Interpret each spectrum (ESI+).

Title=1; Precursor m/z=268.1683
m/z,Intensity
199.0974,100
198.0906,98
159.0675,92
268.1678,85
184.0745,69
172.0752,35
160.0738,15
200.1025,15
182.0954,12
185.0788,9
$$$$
Tentative formulas, best first: C18H22NO+ 0.93. Top candidate: [M+H]+ of C18H21NO. Under C18H22NO+: assigned ions: 198.0906 C13H12NO+, 184.0745 C12H10NO+, 182.0954 C13H12N+, 172.0752 C11H10NO+. Observed at 330 s.

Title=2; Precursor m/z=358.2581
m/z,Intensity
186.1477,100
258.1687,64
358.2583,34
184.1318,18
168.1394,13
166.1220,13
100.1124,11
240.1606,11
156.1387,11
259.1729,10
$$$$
Tentative formulas, best first: C19H36NO5+ 0.68. Top candidate: [M+H]+ of C19H35NO5. Under C19H36NO5+: main product ions: 258.1687 C13H24NO4+, 186.1477 C10H20NO2+, 184.1318 C10H18NO2+, 166.1220 C10H16NO+, 156.1387 C9H18NO+, 100.1124 C6H14N+. Observed at 330 s.

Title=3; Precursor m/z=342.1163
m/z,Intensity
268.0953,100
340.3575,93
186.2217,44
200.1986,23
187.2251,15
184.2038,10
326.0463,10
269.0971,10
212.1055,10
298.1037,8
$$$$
No confident match or formula. Observed at 337 s.

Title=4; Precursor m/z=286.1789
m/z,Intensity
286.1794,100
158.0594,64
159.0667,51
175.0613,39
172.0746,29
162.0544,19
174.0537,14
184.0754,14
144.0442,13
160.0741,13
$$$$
Tentatively 1-hydroxy-2-(non-1-en-1-yl)quinolin-4-one, CCCCCCCC=Cc1cc(=O)c2ccccc2n1O (C18H23NO2, [M+H]+). Class: Quinolines and derivatives. Confidence 0.58. Observed at 340 s.
Ranked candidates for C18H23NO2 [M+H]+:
1-hydroxy-2-(non-1-en-1-yl)quinolin-4-one, CCCCCCCC=Cc1cc(=O)c2ccccc2n1O: 0.58
CCCCCC=CCc1c(C)c(O)c2ccccc2[n+]1[O-]: 0.17
not listed: 0.25
Peak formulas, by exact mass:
144.0442 = C9H6NO+
158.0594 = C10H8NO+
159.0667 = C10H9NO+•
160.0741 = C10H10NO+
162.0544 = C9H8NO2+
172.0746 = C11H10NO+
174.0537 = C10H8NO2+
175.0613 = C10H9NO2+•
184.0754 = C12H10NO+
286.1794 = precursor

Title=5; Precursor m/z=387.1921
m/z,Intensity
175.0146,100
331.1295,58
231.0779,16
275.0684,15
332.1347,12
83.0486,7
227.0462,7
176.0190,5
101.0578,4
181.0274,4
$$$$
Best ion formula, uncertain: C19H32O6P+. Confidence 0.66. Observed at 346 s.
Ranked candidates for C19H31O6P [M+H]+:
CC(C)(C)c1ccc(OP2(=O)OCC(CO)(CO)CO2)c(C(C)(C)C)c1 (in silico): 0.18
not listed: 0.82
Peak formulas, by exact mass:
83.0486 = C5H7O+
175.0146 = C6H8O4P+
227.0462 = C10H12O4P+
231.0779 = C10H16O4P+
275.0684 = C11H16O6P+
331.1295 = C15H24O6P+ (C4H8 lost)

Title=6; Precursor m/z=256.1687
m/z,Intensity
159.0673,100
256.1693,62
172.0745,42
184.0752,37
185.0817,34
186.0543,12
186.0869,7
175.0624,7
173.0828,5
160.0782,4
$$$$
Tentative formulas, best first: C17H22NO+ 0.94. Top candidate: [M+H]+ of C17H21NO. Under C17H22NO+: peaks explained: 184.0752 C12H10NO+, 172.0745 C11H10NO+. Observed at 347 s.

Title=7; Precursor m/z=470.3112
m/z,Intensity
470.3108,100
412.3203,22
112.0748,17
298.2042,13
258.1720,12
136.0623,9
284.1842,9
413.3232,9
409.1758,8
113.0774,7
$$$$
Unknown. Observed at 352 s.

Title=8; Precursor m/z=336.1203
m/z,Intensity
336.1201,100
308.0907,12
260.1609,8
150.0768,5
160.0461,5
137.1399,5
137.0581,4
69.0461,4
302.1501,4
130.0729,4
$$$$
Best ion formula, uncertain: C18H19NNaO4+. A better scan would help confirm this. Observed at 352 s.

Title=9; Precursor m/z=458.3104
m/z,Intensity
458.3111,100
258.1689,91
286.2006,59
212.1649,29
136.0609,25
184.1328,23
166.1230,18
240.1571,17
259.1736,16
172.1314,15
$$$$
Tentative formulas, best first: C24H44NO7+ 0.51. Under C24H44NO7+: fragment formulas: 286.2006 C15H28NO4+, 258.1689 C13H24NO4+, 240.1571 C13H22NO3+, 212.1649 C12H22NO2+, 184.1328 C10H18NO2+, 172.1314 C9H18NO2+, 166.1230 C10H16NO+. Observed at 353 s.

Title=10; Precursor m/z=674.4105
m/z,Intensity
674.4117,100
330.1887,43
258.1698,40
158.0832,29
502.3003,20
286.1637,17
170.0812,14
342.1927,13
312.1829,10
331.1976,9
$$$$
Unknown. Observed at 354 s.

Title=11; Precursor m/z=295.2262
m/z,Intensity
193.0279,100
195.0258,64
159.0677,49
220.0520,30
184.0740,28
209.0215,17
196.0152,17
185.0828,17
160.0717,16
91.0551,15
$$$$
Best ion formula, uncertain: C18H31O3+. Much of the strong signal is not assigned to this ion. Observed at 355 s.

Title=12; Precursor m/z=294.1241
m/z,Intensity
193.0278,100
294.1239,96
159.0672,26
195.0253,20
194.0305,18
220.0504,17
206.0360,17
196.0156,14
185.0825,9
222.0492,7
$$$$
Likely calcium adduct ion: CaC12H27O3Cl+. Confidence 0.72. Observed at 357 s.

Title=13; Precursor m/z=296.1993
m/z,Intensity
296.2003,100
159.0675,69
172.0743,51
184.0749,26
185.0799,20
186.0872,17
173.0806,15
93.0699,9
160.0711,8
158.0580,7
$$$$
Tentative formulas, best first: C20H26NO+ 0.79. Top candidate: [M+H]+ of C20H25NO. Under C20H26NO+: fragment formulas: 184.0749 C12H10NO+, 172.0743 C11H10NO+, 93.0699 C7H9+. Observed at 365 s.

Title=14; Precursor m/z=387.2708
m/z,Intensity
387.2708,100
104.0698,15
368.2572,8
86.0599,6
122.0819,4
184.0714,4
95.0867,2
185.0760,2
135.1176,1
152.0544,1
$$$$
Low-mass fragments fit 135.1176 C10H15+, 104.0698 C4H10NO2+, 86.0599 C4H8NO+. Observed at 367 s.

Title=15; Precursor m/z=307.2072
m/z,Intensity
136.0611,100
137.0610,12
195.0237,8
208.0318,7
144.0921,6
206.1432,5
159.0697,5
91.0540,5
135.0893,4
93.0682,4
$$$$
Best ion formula, uncertain: C19H31OS+. Much of the strong signal is not assigned to this ion. Observed at 368 s.

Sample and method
Source: Pseudomonas aeruginosa
Acquired on: impact
Medium: Soothill artificial sputum medium
Strain: PAO1
Setting: static 24-well plate, 37 C
Porcine gastric mucin % w/v: 0.5
Time: 72 h
Study: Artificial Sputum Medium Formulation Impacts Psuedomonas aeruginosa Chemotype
